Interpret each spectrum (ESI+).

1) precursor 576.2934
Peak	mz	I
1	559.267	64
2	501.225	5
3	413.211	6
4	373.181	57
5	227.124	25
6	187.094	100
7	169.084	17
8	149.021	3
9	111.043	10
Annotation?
Precursor loses NH3 to 559.267. No formula scored well. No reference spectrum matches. Retention time: 8.4 min.

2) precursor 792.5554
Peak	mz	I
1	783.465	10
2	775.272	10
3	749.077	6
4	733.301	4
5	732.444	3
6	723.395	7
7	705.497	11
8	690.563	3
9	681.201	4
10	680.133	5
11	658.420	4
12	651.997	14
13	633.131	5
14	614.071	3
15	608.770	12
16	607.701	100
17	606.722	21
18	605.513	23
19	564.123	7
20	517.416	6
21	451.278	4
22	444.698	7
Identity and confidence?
Ion formula probably C45H79NO8P+. Much of the strong signal is not assigned to this ion. Retention time: 8.6 min.

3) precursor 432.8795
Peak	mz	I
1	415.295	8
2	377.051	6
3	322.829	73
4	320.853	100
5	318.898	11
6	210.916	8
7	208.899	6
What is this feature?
Likely inorganic or metal-containing ion. A better scan would help confirm this. Estimated probability 0.78. Retention time: 8.7 min.

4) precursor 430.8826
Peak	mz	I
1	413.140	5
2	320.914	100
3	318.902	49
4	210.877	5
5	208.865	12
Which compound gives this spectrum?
Likely inorganic or metal-containing ion. Estimated probability 0.80. Retention time: 8.8 min.

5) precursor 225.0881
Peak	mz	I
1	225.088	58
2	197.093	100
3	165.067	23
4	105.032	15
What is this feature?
Precursor loses CO to 197.093, C2H4O2 to 165.067. Tentative formulas, best first: C8H18O5P+ (73% of fragment height). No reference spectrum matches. Retention time: 8.9 min.

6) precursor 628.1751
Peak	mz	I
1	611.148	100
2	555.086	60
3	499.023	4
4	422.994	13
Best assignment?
Precursor loses NH3 to 611.148. Tentative formulas, best first: C29H30N3O13+ (96% of fragment height); C33H30N3O8S+ (96% of fragment height). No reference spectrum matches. Retention time: 9.3 min.

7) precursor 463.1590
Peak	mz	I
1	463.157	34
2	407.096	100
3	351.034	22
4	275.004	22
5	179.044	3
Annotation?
Precursor loses C4H8 to 407.096. Tentative formulas, best first: C22H24N4NaO6+ (100% of fragment height). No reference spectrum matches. Retention time: 9.5 min.

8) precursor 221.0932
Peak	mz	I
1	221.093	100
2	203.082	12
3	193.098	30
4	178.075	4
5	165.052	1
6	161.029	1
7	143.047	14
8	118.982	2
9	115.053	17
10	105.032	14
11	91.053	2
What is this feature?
Precursor loses H2O to 203.082, CO to 193.098, C6H6 to 143.047. Tentative formulas, best first: C14H14NaO+ (63% of fragment height). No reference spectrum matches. Retention time: 9.9 min.

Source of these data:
Source: Homo sapiens
Instrument: LTQ Orbitrap Velos
Extract: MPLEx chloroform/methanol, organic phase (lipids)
Material: cultured lung cells, lipid extract
Time: 0 h
Method: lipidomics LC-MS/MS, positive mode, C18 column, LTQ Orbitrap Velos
Strain: Calu-3
Treatment: pandemic H1N1 influenza virus (Cal04)
Dataset: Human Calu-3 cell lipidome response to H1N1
